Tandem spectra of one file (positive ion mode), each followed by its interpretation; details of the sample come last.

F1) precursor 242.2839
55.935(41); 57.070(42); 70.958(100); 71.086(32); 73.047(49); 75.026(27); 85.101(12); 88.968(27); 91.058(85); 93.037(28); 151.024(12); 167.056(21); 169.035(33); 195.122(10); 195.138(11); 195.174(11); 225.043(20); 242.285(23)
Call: Ion formula probably C16H36N+. Much of the strong signal is not assigned to this ion.

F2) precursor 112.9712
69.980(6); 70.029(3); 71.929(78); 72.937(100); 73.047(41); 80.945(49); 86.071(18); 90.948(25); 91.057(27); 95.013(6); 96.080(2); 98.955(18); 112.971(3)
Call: Reads as inorganic or metal-containing ion. (p = 0.80).

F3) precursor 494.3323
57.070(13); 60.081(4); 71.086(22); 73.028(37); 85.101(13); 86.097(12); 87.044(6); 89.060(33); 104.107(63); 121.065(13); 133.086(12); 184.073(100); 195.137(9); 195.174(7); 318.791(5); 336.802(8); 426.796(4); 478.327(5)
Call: Fragments with one fitting formula: 133.086 C6H13O3+, 121.065 C8H9O+, 104.107 C5H14NO+, 89.060 C4H9O2+, 87.044 C4H7O2+, 86.097 C5H12N+, 85.101 C6H13+, 73.028 C3H5O2+, 71.086 C5H11+, 57.070 C4H9+. Often a marker: 104.107 (choline), 89.060 (polyethylene glycol unit); isomers are possible.
